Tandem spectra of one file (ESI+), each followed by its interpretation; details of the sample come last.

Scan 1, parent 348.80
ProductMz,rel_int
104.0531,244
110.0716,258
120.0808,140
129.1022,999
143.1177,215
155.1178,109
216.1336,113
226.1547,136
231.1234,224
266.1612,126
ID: Small ions: 143.1177 C7H15N2O+, 129.1022 C6H13N2O+, 120.0808 C8H10N+. Formula: undetermined. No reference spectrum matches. tR 119 s.

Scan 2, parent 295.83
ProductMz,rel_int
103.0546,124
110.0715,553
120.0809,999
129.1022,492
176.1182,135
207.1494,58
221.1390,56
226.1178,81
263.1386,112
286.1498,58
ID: Formula: undetermined. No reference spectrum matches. tR 119 s.

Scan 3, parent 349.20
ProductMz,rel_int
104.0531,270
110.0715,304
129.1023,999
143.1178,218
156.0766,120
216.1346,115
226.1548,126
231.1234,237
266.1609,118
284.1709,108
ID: Small ions: 156.0766 C6H10N3O2+, 143.1178 C7H15N2O+, 129.1023 C6H13N2O+. Formula: undetermined. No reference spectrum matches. tR 119 s.

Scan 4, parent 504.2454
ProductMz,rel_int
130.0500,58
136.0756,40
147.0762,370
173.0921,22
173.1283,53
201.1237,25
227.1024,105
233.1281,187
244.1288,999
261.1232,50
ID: Small ions: 173.1283 C8H17N2O2+, 147.0762 C5H11N2O3+, 130.0500 C5H8NO3+. Formula: undetermined. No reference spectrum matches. tR 120 s.

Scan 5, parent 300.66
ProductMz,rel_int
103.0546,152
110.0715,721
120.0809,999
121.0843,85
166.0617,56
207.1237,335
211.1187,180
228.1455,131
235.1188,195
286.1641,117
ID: Formula: undetermined. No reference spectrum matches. tR 120 s.

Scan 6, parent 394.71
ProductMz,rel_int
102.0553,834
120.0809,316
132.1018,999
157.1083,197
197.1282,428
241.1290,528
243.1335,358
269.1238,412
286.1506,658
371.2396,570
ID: Small ions: 157.1083 C6H13N4O+, 132.1018 C6H14NO2+, 120.0809 C8H10N+, 102.0553 C4H8NO2+. Often a marker: 120.0809 (phenylalanine immonium); isomers are possible. Formula: undetermined. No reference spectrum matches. tR 122 s.

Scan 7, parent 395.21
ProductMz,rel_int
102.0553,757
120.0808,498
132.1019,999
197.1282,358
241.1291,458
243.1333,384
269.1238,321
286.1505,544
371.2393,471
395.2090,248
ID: Small ions: 132.1019 C6H14NO2+, 120.0808 C8H10N+, 102.0553 C4H8NO2+. Often a marker: 120.0808 (phenylalanine immonium); isomers are possible. Formula: undetermined. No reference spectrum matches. tR 122 s.

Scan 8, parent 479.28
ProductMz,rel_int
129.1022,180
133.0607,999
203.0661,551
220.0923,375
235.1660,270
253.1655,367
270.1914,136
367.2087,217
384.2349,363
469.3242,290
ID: Small ions: 129.1022 C6H13N2O+. Formula: undetermined. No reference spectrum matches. tR 123 s.

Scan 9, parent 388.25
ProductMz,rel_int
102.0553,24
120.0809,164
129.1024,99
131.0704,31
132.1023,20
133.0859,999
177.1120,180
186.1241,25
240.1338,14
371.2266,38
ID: Small ions: 133.0859 C6H13O3+, 129.1024 C6H13N2O+, 120.0809 C8H10N+. Often a marker: 133.0859 (polyethylene glycol unit), 120.0809 (phenylalanine immonium); isomers are possible. Formula: undetermined. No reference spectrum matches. tR 123 s.

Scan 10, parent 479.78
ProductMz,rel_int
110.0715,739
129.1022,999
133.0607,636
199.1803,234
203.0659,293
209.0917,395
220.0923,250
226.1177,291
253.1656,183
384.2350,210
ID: Small ions: 129.1022 C6H13N2O+. Formula: undetermined. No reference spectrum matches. tR 123 s.

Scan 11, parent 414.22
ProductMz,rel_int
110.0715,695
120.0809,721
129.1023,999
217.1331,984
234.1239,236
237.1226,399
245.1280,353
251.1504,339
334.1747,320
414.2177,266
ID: Small ions: 129.1023 C6H13N2O+, 120.0809 C8H10N+. Often a marker: 120.0809 (phenylalanine immonium); isomers are possible. Formula: undetermined. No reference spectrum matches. tR 125 s.

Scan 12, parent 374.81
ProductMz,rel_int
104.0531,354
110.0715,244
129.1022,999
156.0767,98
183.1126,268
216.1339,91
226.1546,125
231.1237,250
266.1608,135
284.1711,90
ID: Small ions: 156.0767 C6H10N3O2+, 129.1022 C6H13N2O+. Formula: undetermined. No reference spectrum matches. tR 128 s.

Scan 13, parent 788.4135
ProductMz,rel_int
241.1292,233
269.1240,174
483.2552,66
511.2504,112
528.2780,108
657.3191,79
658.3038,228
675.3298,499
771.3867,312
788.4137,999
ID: Formula: undetermined. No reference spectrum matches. tR 128 s.

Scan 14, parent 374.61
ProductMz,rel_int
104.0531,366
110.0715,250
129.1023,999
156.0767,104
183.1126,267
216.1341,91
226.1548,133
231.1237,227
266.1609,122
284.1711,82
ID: Small ions: 156.0767 C6H10N3O2+, 129.1023 C6H13N2O+. Formula: undetermined. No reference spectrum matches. tR 128 s.

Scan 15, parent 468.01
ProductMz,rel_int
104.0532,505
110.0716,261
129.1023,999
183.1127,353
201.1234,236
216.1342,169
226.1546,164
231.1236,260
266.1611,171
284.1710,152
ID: Small ions: 129.1023 C6H13N2O+. Formula: undetermined. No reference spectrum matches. tR 128 s.

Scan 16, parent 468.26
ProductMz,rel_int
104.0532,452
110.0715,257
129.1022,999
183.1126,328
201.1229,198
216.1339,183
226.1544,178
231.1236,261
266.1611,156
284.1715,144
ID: Small ions: 129.1022 C6H13N2O+. Formula: undetermined. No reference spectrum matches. tR 128 s.

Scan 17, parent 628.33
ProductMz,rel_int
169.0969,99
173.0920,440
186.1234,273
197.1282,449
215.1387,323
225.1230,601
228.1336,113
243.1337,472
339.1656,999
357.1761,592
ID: Small ions: 173.0920 C7H13N2O3+. Formula: undetermined. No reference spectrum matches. tR 129 s.

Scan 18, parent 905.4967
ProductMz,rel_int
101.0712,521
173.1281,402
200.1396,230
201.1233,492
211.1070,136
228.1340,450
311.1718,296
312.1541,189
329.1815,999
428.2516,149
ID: Small ions: 101.0712 C4H9N2O+. Formula: undetermined. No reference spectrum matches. tR 129 s.

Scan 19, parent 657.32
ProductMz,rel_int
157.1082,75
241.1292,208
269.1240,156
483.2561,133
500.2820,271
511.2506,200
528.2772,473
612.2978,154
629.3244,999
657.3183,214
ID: Small ions: 157.1082 C6H13N4O+. Formula: undetermined. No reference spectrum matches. tR 130 s.

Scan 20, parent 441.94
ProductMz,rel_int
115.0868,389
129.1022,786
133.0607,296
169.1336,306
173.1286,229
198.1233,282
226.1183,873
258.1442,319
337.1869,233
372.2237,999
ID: Small ions: 173.1286 C8H17N2O2+, 169.1336 C9H17N2O+, 129.1022 C6H13N2O+, 115.0868 C5H11N2O+. Formula: undetermined. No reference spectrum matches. tR 131 s.

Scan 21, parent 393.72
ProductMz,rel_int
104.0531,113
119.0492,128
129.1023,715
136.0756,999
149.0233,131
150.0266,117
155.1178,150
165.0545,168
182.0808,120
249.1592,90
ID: Small ions: 155.1178 C8H15N2O+, 136.0756 C8H10NO+, 129.1023 C6H13N2O+. Often a marker: 136.0756 (tyrosine immonium); isomers are possible. Formula: undetermined. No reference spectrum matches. tR 131 s.

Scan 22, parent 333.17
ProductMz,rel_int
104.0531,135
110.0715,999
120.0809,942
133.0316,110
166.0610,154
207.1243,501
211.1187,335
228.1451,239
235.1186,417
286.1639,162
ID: Small ions: 120.0809 C8H10N+. Often a marker: 120.0809 (phenylalanine immonium); isomers are possible. Formula: undetermined. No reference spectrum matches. tR 131 s.

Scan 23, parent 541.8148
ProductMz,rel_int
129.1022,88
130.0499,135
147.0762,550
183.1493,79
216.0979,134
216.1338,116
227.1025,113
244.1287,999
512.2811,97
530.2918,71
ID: Small ions: 147.0762 C5H11N2O3+, 130.0499 C5H8NO3+, 129.1022 C6H13N2O+. Formula: undetermined. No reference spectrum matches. tR 132 s.

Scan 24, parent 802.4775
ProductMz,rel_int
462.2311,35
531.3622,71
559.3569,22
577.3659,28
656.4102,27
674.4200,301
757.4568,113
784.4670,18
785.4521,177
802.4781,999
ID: Formula: undetermined. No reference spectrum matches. tR 132 s.

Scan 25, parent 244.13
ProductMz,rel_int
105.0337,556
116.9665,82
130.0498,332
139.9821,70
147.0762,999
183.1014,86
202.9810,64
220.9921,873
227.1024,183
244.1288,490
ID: Small ions: 147.0762 C5H11N2O3+, 130.0498 C5H8NO3+. Formula: undetermined. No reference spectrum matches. tR 132 s.

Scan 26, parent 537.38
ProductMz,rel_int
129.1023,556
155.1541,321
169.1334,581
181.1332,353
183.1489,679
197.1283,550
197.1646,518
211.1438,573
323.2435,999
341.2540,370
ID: Small ions: 169.1334 C9H17N2O+, 155.1541 C9H19N2+, 129.1023 C6H13N2O+. Formula: undetermined. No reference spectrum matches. tR 132 s.

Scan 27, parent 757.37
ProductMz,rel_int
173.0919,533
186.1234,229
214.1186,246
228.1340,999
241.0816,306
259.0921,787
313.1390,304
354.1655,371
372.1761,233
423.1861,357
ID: Small ions: 173.0919 C7H13N2O3+. Formula: undetermined. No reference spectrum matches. tR 134 s.

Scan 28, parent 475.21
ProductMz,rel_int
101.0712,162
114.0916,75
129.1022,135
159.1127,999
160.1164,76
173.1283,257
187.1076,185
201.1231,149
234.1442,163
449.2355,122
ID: Small ions: 173.1283 C8H17N2O2+, 159.1127 C7H15N2O2+, 129.1022 C6H13N2O+, 114.0916 C6H12NO+, 101.0712 C4H9N2O+. Formula: undetermined. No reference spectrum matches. tR 134 s.

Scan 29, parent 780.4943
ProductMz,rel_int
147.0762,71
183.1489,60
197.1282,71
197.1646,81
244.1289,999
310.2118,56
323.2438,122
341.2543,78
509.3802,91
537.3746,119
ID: Small ions: 147.0762 C5H11N2O3+. Formula: undetermined. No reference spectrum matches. tR 135 s.

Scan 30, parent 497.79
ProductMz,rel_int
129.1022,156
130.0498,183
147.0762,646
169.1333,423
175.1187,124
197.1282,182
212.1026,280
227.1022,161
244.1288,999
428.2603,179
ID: Small ions: 147.0762 C5H11N2O3+, 130.0498 C5H8NO3+, 129.1022 C6H13N2O+. Formula: undetermined. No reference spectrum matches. tR 136 s.

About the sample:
Listed for the study as a whole: Homo sapiens, Felis catus
Acquired on: qExactive
Preparation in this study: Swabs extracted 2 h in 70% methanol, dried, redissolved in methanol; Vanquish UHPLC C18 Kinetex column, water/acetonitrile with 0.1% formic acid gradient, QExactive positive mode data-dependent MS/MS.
Extract: 70% methanol swab extract
Method: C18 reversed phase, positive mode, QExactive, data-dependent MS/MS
Title: Fermentation Festival Samples GNPS
